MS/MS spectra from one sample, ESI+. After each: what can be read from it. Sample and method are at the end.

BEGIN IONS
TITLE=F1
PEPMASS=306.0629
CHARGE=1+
131.049 100 C9H7O+
229.016 55 C9H9O5S+
289.037 44 C11H13O7S+
149.060 38 C9H9O2+
144.081 29
209.081 15 C11H13O4+
117.070 11 C9H9+
163.075 11 C10H11O2+
170.060 9
245.092 9
203.081 9
191.070 9
243.032 8 C10H11O5S+
145.084 5
END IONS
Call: Tentative composition C11H16NO7S+. RT = 93 s

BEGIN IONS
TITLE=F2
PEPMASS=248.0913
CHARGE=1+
130.050 100 C5H8NO3+
84.044 63 C4H6NO+
136.076 38 C8H10NO+
91.054 32 C7H7+
102.055 16 C4H8NO2+
137.079 5
129.066 4
83.061 3
131.053 3
85.028 3
101.071 2
85.048 2
END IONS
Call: [M+H-H2O]+ of C13H15NO5; a weak lead is N-Phenylacetylglutamic acid, O=C(O)CCC(NC(=O)Cc1ccccc1)C(=O)O or something close to it. Likely class: Carboxylic acids and derivatives. RT = 94 s.
Chance of each structure for C13H15NO5 [M+H-H2O]+: N-Phenylacetylglutamic acid, O=C(O)CCC(NC(=O)Cc1ccccc1)C(=O)O 0.45; something else 0.55

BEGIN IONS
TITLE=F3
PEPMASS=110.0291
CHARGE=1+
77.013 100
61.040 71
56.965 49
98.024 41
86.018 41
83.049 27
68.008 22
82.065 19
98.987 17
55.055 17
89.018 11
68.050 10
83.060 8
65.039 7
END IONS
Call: No confident match or formula. RT = 94 s

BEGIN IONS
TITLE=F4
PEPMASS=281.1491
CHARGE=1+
281.149 100 C14H21N2O4+ precursor
147.092 40 C9H11N2+
130.050 11 C5H8NO3+
96.044 9 C5H6NO+
178.086 6 C10H12NO2+
136.062 4
162.042 3
134.096 3 C9H12N+
265.116 2
247.107 2 C13H15N2O3+
90.055 2 C3H8NO2+
148.095 2
136.076 2 C8H10NO+
91.054 2 C7H7+
END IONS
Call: Tentative composition C14H21N2O4+. This spectrum alone may not be enough to confirm it. RT = 96 s.
Chance of each structure: C[N+](C)(C)CC(=O)NC(Cc1ccc(O)cc1)C(=O)O as [M]+ 0.26; Val-Tyr, CC(C)C(N)C(=O)NC(Cc1ccc(O)cc1)C(=O)O as [M+H]+ 0.05; something else 0.69

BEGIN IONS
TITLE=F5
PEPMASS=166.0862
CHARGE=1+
120.081 100 C8H10N+
96.044 89 C5H6NO+
166.086 52 C9H12NO2+ precursor
80.050 49 C5H6N+
87.044 48 C4H7O2+
124.051 38
139.086 31
107.085 17 C8H11+
148.039 16
136.076 16 C8H10NO+
121.076 16
108.044 15 C6H6NO+
142.061 14
120.044 13 C7H6NO+
END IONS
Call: C9H12NO2+; most likely C9H11NO2 as [M+H]+. No structure assigned. RT = 97 s

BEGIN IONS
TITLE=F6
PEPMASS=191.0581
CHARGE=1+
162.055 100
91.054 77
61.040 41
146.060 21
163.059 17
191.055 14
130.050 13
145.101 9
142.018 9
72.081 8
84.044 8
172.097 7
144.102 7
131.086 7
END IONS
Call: By mass alone: 84.044 C4H6NO+, 72.081 C4H10N+. RT = 98 s

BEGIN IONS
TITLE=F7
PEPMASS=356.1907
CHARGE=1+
103.039 100 C4H7O3+
265.128 43 C11H21O7+
114.066 39
103.076 21 C5H11O2+
356.189 20 C14H30NO9+ precursor
191.091 17 C8H15O5+
311.134 15 C12H23O9+
87.044 14 C4H7O2+
235.118 8 C10H19O6+
163.097 7 C7H15O4+
147.065 7 C6H11O4+
61.040 7
238.072 6
84.081 6
END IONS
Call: Tentatively CCOC(=O)COCCOCCOCCOCCOCC(=O)O (C14H26O9, [M+NH4]+). Likely class: Carboxylic acids and derivatives. RT = 99 s.
Chance of each structure for C14H26O9 [M+NH4]+: CCOC(=O)COCCOCCOCCOCCOCC(=O)O 0.68; something else 0.32

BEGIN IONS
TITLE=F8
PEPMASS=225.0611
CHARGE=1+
113.060 100 C6H9O2+
71.049 71 C4H7O+
61.011 38 C2H5S+
115.058 37 C6H11S+
134.027 24
95.049 22 C6H7O+
143.053 21 C7H11OS+
178.098 21
180.102 20
161.063 19 C7H13O2S+
114.066 18
207.050 18 C8H15O2S2+
67.055 17 C5H7+
177.058 14 C7H13O3S+
END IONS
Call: C8H17O3S2+; most likely C8H16O3S2 as [M+H]+. No structure assigned. RT = 99 s

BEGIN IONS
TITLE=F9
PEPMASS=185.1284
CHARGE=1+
126.091 100 C7H12NO+
86.096 30 C5H12N+
185.128 27 C9H17N2O2+ precursor
125.107 26 C7H13N2+
143.118 13 C7H15N2O+
98.060 9 C5H8NO+
140.107 9 C8H14NO+
112.112 8 C7H14N+
121.065 7 C8H9O+
100.076 6 C5H10NO+
85.028 6 C4H5O2+
107.085 5 C8H11+
157.133 5 C8H17N2O+
93.070 5 C7H9+
END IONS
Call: C9H17N2O2+; most likely C9H16N2O2 as [M+H]+. No structure assigned. RT = 100 s.
Chance of each structure for C9H16N2O2 [M+H]+: N-[3-(2-oxopyrrolidin-1-yl)propyl]acetamide, CC(=O)NCCCN1CCCC1=O 0.19; N-(4-acetamidobutyl)prop-2-enamide, C=CC(=O)NCCCCNC(C)=O (in silico) 0.07; something else 0.74

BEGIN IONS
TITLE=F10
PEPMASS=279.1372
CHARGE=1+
169.134 100 C9H17N2O+
100.076 91 C5H10NO+
204.044 46
114.066 35
124.087 20
120.081 20 C8H10N+
108.044 19 C6H6NO+
61.040 17
132.065 11 C5H10NO3+
170.136 10
165.091 10 C10H13O2+
156.011 10
192.101 9 C11H14NO2+
279.141 9
END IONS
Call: Tentative composition C11H23N2O4S+. This ion alone may not settle the call. RT = 100 s

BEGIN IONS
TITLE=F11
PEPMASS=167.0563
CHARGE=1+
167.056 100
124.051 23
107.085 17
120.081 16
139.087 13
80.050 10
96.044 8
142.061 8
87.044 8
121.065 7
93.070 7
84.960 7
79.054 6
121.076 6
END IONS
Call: C6H7N4O2+; most likely C6H6N4O2 as [M+H]+. No structure assigned. RT = 101 s

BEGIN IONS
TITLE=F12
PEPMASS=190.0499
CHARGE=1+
162.055 100 C9H8NO2+
190.050 70 C10H8NO3+ precursor
130.050 17
61.040 12
91.054 12 C7H7+
144.102 9
172.097 8
72.081 7
84.045 6
147.025 6
101.079 6
100.075 5
88.076 4
172.133 4
END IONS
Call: C10H8NO3+; most likely C10H7NO3 as [M+H]+. No structure assigned. RT = 101 s.
Chance of each structure for C10H7NO3 [M+H]+: Kynurenic acid, O=C(O)c1cc(=O)c2ccccc2[nH]1 0.35; 8-hydroxy-2-quinolinecarboxylic acid, O=C(O)c1ccc2cccc(O)c2n1 0.04; something else 0.61

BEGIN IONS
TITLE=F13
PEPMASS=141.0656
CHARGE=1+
98.024 100 C4H4NO2+
141.066 79 C6H9N2O2+ precursor
95.060 51 C5H7N2+
124.076 32
95.086 30
89.018 25
81.070 24
96.081 21
61.040 21
135.008 13
107.029 13
77.013 13 C4HN2+
116.997 12
98.060 11 C5H8NO+
END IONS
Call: C6H9N2O2+; most likely C6H8N2O2 as [M+H]+. No structure assigned. RT = 102 s

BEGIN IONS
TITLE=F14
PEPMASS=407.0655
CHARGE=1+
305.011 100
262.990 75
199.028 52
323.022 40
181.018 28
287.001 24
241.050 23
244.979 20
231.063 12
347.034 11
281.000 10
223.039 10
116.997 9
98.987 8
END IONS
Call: Unassigned. RT = 102 s

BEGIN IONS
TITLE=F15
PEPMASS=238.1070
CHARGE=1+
91.054 100 C7H7+
102.055 77 C4H8NO2+
173.063 63
120.065 56 C4H10NO3+
220.096 52 C12H14NO3+
74.060 48 C3H8NO+
113.042 44
177.967 44
114.066 41
192.101 36 C11H14NO2+
238.105 31 C12H16NO4+ precursor
152.071 30 C8H10NO2+
210.004 28
61.040 27
END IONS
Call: [M+H]+ of C12H15NO4; a weak lead is phenylacetylthreonine, CC(O)C(NC(=O)Cc1ccccc1)C(=O)O or something close to it. Likely class: Carboxylic acids and derivatives. RT = 102 s.
Chance of each structure for C12H15NO4 [M+H]+: phenylacetylthreonine, CC(O)C(NC(=O)Cc1ccccc1)C(=O)O 0.20; something else 0.80

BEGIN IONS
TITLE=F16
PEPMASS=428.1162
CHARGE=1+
193.050 100 C10H9O4+
206.048 68
171.076 31
219.080 8 C16H11O+
177.054 8 C10H9O3+
136.076 6 C8H10NO+
169.134 6
223.074 6 C15H11O2+
85.028 5 C4H5O2+
217.038 5
343.165 4
251.102 4
120.081 4 C8H10N+
182.081 4 C9H12NO3+
END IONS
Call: Tentative composition C16H23NNaO11+. This ion alone may not settle the call. RT = 103 s

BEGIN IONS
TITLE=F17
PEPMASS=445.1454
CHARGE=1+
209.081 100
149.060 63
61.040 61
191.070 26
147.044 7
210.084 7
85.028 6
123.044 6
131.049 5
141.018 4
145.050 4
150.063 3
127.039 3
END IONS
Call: Formula candidates: C18H25N2O11+, score 0.57. The first would be C18H24N2O11 as [M+H]+. If C18H25N2O11+: main product ions: 209.081 C11H13O4+, 191.070 C11H11O3+, 149.060 C9H9O2+, 147.044 C9H7O2+, 131.049 C9H7O+, 123.044 C7H7O2+, 85.028 C4H5O2+. RT = 103 s

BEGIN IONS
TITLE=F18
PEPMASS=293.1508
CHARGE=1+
60.081 100 C3H10N+
147.044 67 C9H7O2+
94.032 36
77.006 35
144.081 10 C10H10N+
164.037 7
61.040 7
105.034 6 C7H5O+
293.152 4 C15H21N2O4+ precursor
155.107 4
84.081 3
133.101 3
151.076 3
147.113 3
END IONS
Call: C15H21N2O4+; most likely C15H20N2O4 as [M+H]+. No structure assigned. This scan alone may not settle the call. RT = 104 s

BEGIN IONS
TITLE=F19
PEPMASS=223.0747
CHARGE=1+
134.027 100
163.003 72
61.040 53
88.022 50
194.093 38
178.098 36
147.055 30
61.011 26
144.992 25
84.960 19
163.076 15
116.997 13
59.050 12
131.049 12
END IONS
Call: C7H15N2O4S+; most likely C7H14N2O4S as [M+H]+. No structure assigned. RT = 104 s

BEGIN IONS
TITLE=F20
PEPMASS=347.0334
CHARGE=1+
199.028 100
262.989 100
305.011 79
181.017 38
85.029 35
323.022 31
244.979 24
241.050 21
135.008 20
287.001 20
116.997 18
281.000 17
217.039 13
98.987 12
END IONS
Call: By mass alone: 85.029 C4H5O2+. RT = 105 s

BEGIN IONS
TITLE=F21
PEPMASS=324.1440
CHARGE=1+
121.028 100 C7H5O2+
324.144 84 C16H22NO6+ precursor
85.029 55 C4H5O2+
60.081 47 C3H10N+
181.050 21 C9H9O4+
144.102 13 C7H14NO2+
289.037 10
131.050 10 C9H7O+
163.039 9 C9H7O3+
127.039 8 C6H7O3+
222.022 4
61.040 4
149.060 4
162.113 4
END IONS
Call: Tentative composition C16H22NO6+. RT = 105 s

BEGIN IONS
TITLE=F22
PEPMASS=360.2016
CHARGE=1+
86.096 100 C5H12N+
149.060 93 C9H9O2+
185.081 75 C9H13O4+
360.201 44 C17H30NO7+ precursor
130.050 32 C5H8NO3+
85.029 28 C4H5O2+
153.055 27 C8H9O3+
121.065 26 C8H9O+
170.058 22 C8H10O4+•
167.070 19 C9H11O3+
141.018 16 C6H5O4+
153.091 13 C9H13O2+
109.065 12 C7H9O+
113.023 12 C5H5O3+
END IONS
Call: Composition C17H30NO7+; not identified further. This scan alone may not settle the call. RT = 106 s

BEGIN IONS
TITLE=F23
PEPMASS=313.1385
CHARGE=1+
84.081 100 C5H10N+
267.134 66 C13H19N2O4+
313.138 40 C14H21N2O6+ precursor
204.102 35 C12H14NO2+
85.028 34 C4H5O2+
249.123 32 C13H17N2O3+
222.113 14 C12H16NO3+
136.076 11 C8H10NO+
130.050 11 C5H8NO3+
103.039 10 C4H7O3+
169.133 9 C9H17N2O+
183.059 9
161.108 9 C10H13N2+
137.071 8 C7H9N2O+
END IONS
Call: Tentative composition C14H21N2O6+. This scan alone may not settle the call. RT = 106 s

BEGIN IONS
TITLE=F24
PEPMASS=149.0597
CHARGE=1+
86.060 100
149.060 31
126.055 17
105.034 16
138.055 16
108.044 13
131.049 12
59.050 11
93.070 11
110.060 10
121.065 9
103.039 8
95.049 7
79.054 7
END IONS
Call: Composition C9H9O2+; not identified further. Much of the strong signal is not assigned to this ion. RT = 106 s

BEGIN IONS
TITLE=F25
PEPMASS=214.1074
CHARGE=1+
155.118 100
175.096 92 C8H15O4+
168.102 80 C9H14NO2+
100.076 65 C5H10NO+
72.081 59 C4H10N+
214.107 46 C10H16NO4+ precursor
86.097 43 C5H12N+
83.086 39 C6H11+
137.060 38 C8H9O2+
151.076 35 C9H11O2+
157.086 33 C8H13O3+
61.040 29
111.080 29 C7H11O+
140.106 28 C8H14NO+
END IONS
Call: Composition C10H16NO4+; not identified further. RT = 107 s.
Chance of each structure for C10H17NO5 [M+H-H2O]+: Suberyl glycine, O=C(O)CCCCCCC(=O)NCC(=O)O 0.30; something else 0.70

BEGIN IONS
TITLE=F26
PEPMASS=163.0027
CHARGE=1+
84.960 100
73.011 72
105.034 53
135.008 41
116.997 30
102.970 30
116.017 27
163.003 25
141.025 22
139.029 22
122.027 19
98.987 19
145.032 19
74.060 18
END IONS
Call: Reads as calcium adduct ion (CaC3H6N3ONa+). RT = 107 s

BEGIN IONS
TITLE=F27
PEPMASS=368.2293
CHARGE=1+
110.071 100 C5H8N3+
237.135 72 C11H17N4O2+
166.061 51 C7H8N3O2+
269.161 39 C12H21N4O3+
220.108 32 C11H14N3O2+
193.050 26 C10H9O4+
368.230 19 C17H30N5O4+ precursor
209.140 19 C10H17N4O+
251.150 14 C12H19N4O2+
164.118 11 C9H14N3+
72.081 11 C4H10N+
156.077 8 C6H10N3O2+
223.155 7 C11H19N4O+
138.066 7 C6H8N3O+
END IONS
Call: [M+H]+ of C17H29N5O4; a weak lead is CC(C)CC(NC(=O)C(Cc1cnc[nH]1)NC(=O)C(N)C(C)C)C(=O)O or something close to it. RT = 108 s.
Chance of each structure for C17H29N5O4 [M+H]+: CCC(C)C(NC(=O)C(Cc1cnc[nH]1)NC(=O)C(N)C(C)C)C(=O)O 0.12; CC(C)CC(NC(=O)C(Cc1cnc[nH]1)NC(=O)C(N)C(C)C)C(=O)O 0.12; something else 0.76

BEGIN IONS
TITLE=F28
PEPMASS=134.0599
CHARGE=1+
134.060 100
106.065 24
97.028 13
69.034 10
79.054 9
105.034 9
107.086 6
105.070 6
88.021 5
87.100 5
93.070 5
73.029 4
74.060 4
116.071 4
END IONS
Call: C8H8NO+; most likely C8H7NO as [M+H]+. No structure assigned. RT = 109 s

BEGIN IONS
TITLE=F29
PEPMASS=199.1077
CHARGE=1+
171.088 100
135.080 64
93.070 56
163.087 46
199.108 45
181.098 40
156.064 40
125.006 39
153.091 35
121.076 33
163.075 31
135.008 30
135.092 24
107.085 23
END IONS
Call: Composition C9H15N2O3+; not identified further. This ion alone may not settle the call. RT = 109 s

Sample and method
Species: Homo sapiens
Acquired on: Q Exactive
Material: urine
Clinical group: no diabetes, overweight
Method: C18 RP-UHPLC, positive mode, Q Exactive
Project: IIN - Seed Urine Data
